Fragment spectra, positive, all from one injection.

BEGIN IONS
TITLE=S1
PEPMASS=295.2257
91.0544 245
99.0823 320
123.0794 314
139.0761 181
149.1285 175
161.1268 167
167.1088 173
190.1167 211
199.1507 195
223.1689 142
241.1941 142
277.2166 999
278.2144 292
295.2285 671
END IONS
Ion C18H31O3+, likely [M+H]+ of C18H30O3; structure open. Retention 6.0 min.
Fragment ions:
  91.0544: C7H7+
  123.0794: C8H11O+
  139.0761: C8H11O2+
  223.1689: C14H23O2+ (loss of C4H8O)
  241.1941: C18H25+ (loss of 3 H2O)
  277.2166: C18H29O2+ (loss of H2O)
  295.2285: C18H31O3+ precursor

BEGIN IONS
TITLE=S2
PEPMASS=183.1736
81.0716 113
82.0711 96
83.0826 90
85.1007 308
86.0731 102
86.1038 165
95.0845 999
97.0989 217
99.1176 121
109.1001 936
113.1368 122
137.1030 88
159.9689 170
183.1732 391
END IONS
Ion C12H23O+, likely [M+H-H2O]+ of C12H24O2; structure open. This scan alone may not settle the call. Retention 6.3 min.
Fragment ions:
  85.1007: C6H13+ (loss of C6H10O)
  95.0845: C7H11+ (loss of C5H12O)
  99.1176: C7H15+ (loss of C5H8O)
  109.1001: C8H13+ (loss of C4H10O)
  183.1732: C12H23O+ precursor
Ranked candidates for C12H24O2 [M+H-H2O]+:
  Dodecanoic acid, CCCCCCCCCCCC(=O)O (0.23)
  none of these (0.77)

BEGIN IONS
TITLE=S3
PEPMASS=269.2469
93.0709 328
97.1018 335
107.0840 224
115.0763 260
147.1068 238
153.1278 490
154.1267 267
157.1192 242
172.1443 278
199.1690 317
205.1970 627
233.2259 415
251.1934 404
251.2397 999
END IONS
Ion formula C17H33O2+; adduct and structure open. Retention 6.1 min.

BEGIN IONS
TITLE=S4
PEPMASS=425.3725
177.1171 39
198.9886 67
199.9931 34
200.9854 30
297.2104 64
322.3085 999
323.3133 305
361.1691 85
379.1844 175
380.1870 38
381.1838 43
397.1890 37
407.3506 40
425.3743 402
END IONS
Ion C25H49N2O3+, likely [M+H]+ of C25H48N2O3; structure open. This scan alone may not settle the call. Retention 6.0 min.
Fragment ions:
  322.3085: C21H40NO+
  425.3743: C25H49N2O3+ precursor
Ranked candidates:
  CCCCCCCCC=CCCCCCCCC(=O)NCCC[N+](C)(C)CC(=O)[O-] as [M+H]+ (0.34)
  CCCCCCCCC=CCCCCCCCC(=O)NCCC[N+](C)(C)CC(=O)O as [M]+ (0.17)
  CCCCCCC=CCCCCCCCCCC(=O)NCCC[N+](C)(C)CC(=O)[O-] as [M+H]+ (0.05)
  none of these (0.44)

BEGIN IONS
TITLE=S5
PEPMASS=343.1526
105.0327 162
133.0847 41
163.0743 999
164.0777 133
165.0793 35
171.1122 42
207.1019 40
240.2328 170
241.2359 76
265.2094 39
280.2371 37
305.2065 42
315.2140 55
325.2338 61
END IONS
[M+H]+ of C20H22O5; probably Di(propylene glycol) dibenzoate, CC(COCC(C)OC(=O)c1ccccc1)OC(=O)c1ccccc1 or a near isomer. This scan alone may not settle the call. Retention 6.0 min.
Fragment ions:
  105.0327: C7H5O+
  163.0743: C10H11O2+
  207.1019: C12H15O3+
Ranked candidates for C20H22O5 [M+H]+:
  Di(propylene glycol) dibenzoate, CC(COCC(C)OC(=O)c1ccccc1)OC(=O)c1ccccc1 (0.38)
  none of these (0.62)

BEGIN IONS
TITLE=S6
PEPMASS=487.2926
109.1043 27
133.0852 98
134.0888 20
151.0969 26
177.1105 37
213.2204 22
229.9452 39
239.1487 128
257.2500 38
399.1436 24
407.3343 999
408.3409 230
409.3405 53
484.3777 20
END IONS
[M+H]+ of C22H46O9S; probably C12-alkyl-5-ethoxy-sulfate, CCCCCCCCCCCCOCCOCCOCCOCCOCCOS(=O)(=O)O or a near isomer. Likely class: Organic sulfuric acids and derivatives. Retention 6.0 min.
Fragment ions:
  133.0852: C6H13O3+
  239.1487: C10H23O6+
  407.3343: C22H47O6+ (loss of SO3)
Ranked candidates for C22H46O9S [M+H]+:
  C12-alkyl-5-ethoxy-sulfate, CCCCCCCCCCCCOCCOCCOCCOCCOCCOS(=O)(=O)O (0.73)
  none of these (0.27)

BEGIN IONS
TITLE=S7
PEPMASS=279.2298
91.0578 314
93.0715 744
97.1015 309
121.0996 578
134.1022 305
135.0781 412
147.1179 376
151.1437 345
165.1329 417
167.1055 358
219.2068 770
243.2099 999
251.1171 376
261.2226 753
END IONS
Best ion formula, uncertain: C18H31O2+. Retention 6.2 min.

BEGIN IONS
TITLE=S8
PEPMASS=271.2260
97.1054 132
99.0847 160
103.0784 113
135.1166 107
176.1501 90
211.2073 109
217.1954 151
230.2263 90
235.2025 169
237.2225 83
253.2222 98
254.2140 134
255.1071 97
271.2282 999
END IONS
Best ion formula, uncertain: C16H31O3+. This scan alone may not settle the call. Retention 6.0 min.

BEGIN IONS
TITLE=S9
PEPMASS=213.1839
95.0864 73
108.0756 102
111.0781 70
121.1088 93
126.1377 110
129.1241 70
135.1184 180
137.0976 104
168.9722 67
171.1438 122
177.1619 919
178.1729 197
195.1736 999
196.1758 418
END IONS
Ion formula C13H25O2+; adduct and structure open. This scan alone may not settle the call. Retention 6.2 min.

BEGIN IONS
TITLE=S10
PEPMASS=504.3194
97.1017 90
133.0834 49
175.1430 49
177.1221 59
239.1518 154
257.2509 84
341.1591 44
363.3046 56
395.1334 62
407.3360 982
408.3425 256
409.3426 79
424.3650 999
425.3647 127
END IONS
Precursor loses SO3 to 424.3650. Fragments with one fitting formula: 97.1017 C7H13+. Formula: undetermined. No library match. Retention 6.0 min.

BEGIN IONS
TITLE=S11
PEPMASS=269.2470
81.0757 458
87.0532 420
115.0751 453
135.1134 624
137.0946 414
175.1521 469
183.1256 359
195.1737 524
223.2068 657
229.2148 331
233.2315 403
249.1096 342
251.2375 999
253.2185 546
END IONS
Probably FA 17:1, C17H32O2, as [M+H]+. Retention 6.1 min.

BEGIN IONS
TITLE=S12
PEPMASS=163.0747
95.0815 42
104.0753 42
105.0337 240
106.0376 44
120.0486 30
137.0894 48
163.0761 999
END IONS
Ion C10H11O2+, likely [M+H]+ of C10H10O2; structure open. This scan alone may not settle the call. Retention 6.2 min.
Fragment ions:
  105.0337: C7H5O+ (loss of C3H6O)
  163.0761: C10H11O2+ precursor
Ranked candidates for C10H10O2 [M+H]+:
  Benzoylacetone, CC(=O)CC(=O)c1ccccc1 (0.31)
  Allyl benzoate, C=CCOC(=O)c1ccccc1 (0.06)
  cyclopropyl benzoate, O=C(OC1CC1)c1ccccc1 (0.03)
  none of these (0.60)

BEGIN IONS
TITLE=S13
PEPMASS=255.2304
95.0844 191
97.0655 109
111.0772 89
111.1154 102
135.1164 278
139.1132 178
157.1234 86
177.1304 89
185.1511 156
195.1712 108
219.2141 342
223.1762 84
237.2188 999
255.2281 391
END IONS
Ion C16H31O2+, likely [M+H]+ of C16H30O2; structure open. Retention 6.0 min.

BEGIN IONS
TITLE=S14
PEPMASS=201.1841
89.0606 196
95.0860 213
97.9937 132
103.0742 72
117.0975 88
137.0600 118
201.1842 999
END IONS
Ion C12H25O2+, likely [M+H]+ of C12H24O2; structure open. Retention 6.3 min.
Fragment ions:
  95.0860: C7H11+
  103.0742: C5H11O2+ (loss of C7H14)
  201.1842: C12H25O2+ precursor
Ranked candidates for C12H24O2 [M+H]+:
  Dodecanoic acid, CCCCCCCCCCCC(=O)O (0.45)
  Decyl acetate, CCCCCCCCCCOC(C)=O (0.16)
  Octyl butyrate, CCCCCCCCOC(=O)CCC (0.06)
  none of these (0.33)

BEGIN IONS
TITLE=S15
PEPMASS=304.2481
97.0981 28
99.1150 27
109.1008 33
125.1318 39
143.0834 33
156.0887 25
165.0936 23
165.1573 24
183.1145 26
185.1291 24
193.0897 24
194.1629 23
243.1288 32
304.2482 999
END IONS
Best ion formula, uncertain: C16H34NO4+. This ion alone may not settle the call. Retention 6.2 min.

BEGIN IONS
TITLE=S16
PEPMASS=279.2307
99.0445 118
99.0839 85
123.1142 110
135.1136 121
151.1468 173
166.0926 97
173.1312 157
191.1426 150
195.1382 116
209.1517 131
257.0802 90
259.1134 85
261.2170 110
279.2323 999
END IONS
Ion formula C18H31O2+; adduct and structure open. Retention 6.0 min.

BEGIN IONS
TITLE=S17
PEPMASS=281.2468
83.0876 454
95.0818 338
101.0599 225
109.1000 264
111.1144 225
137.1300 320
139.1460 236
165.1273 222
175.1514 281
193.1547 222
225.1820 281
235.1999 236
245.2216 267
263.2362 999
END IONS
Precursor loses H2O to 263.2362. Formula: undetermined. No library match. Retention 6.1 min.

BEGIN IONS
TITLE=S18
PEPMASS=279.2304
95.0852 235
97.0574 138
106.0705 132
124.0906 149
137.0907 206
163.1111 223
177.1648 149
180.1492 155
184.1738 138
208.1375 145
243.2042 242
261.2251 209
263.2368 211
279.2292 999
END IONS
Best ion formula, uncertain: C18H31O2+. Retention 6.2 min.

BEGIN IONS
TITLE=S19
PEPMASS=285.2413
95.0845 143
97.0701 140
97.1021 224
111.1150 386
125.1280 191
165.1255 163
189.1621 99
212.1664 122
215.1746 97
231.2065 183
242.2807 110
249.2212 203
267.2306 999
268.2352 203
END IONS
Ion C17H33O3+, likely [M+H]+ of C17H32O3; structure open. Retention 6.2 min.
Fragment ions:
  95.0845: C7H11+
  97.1021: C7H13+
  189.1621: C14H21+ (loss of C3H12O3)
  249.2212: C17H29O+ (loss of 2 H2O)
  267.2306: C17H31O2+ (loss of H2O)

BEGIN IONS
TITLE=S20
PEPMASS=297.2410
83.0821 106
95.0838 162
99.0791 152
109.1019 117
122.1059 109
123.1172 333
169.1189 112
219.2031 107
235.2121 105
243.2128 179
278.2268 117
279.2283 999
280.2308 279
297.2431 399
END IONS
Best ion formula, uncertain: C18H33O3+. This scan alone may not settle the call. Retention 6.4 min.

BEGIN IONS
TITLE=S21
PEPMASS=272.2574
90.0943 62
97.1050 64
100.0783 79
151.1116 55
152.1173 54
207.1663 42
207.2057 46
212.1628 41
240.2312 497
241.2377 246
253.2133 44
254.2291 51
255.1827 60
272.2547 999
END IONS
Precursor loses CH4O to 240.2312. Candidate ion formulas, none certain: C16H34NO2+ (score 0.11, explains 27%). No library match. Retention 6.2 min.

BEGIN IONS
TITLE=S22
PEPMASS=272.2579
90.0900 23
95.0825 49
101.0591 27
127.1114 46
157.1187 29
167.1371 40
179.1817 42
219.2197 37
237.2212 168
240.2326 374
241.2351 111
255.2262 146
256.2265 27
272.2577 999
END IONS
Ion C16H34NO2+, likely [M+H]+ of C16H33NO2; structure open. Retention 6.1 min.
Fragment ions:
  90.0900: C4H12NO+
  101.0591: C5H9O2+
  127.1114: C8H15O+
  237.2212: C16H29O+ (loss of H2O + NH3)
  240.2326: C15H30NO+ (loss of CH4O)
  256.2265: C15H30NO2+ (loss of CH4)
  272.2577: C16H34NO2+ precursor

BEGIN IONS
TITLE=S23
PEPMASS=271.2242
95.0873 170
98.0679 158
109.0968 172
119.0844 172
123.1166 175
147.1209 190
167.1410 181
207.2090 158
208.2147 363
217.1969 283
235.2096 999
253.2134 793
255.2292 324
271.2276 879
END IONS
Best ion formula, uncertain: C16H31O3+. This scan alone may not settle the call. Much of the strong signal is not assigned to this ion. Retention 6.2 min.

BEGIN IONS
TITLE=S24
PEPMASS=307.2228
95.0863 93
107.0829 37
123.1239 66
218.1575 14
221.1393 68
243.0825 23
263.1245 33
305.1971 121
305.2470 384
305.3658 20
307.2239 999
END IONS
Ion formula C17H32NaO3+; adduct and structure open. This ion alone may not settle the call. Retention 6.3 min.

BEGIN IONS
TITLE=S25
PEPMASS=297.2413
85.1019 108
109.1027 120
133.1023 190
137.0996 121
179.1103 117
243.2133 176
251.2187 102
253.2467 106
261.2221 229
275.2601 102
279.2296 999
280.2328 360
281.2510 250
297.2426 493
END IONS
Ion formula C18H33O3+; adduct and structure open. Retention 6.3 min.

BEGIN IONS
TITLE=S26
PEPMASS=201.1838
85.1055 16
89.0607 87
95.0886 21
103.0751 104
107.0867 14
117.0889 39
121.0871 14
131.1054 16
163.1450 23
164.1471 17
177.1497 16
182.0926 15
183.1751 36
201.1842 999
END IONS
Ion C12H25O2+, likely [M+H]+ of C12H24O2; structure open. Likely class: Fatty Acyls. This scan alone may not settle the call. Retention 6.3 min.
Fragment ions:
  103.0751: C5H11O2+ (loss of C7H14)
  107.0867: C8H11+ (loss of C4H14O2)
  131.1054: C7H15O2+ (loss of C5H10)
  183.1751: C12H23O+ (loss of H2O)
  201.1842: C12H25O2+ precursor
Ranked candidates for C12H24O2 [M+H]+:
  Dodecanoic acid, CCCCCCCCCCCC(=O)O (0.30)
  none of these (0.70)

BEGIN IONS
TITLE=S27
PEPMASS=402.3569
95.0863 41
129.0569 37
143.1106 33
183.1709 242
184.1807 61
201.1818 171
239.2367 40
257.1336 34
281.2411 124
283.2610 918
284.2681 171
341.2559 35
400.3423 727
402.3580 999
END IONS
Ion formula C23H48NO4+; adduct and structure open. This scan alone may not settle the call. Retention 6.3 min.

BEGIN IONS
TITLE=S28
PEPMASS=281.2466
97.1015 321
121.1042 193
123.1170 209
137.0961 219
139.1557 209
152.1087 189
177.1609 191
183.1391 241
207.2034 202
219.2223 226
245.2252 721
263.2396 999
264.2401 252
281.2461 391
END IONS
Ion formula C18H33O2+; adduct and structure open. Retention 6.2 min.

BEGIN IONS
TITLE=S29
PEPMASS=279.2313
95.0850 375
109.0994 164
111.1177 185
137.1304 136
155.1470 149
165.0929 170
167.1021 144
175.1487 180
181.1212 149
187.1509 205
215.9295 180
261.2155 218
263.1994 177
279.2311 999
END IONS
Ion C18H31O2+, likely [M+H]+ of C18H30O2; structure open. Retention 6.1 min.

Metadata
Species: Homo sapiens
Instrument: maXis
Preparation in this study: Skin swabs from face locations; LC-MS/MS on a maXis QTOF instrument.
Sample metadata: treatment: Colgate facial cleanser; time: day 14, 84 hours after use; material: facial skin swab
Study: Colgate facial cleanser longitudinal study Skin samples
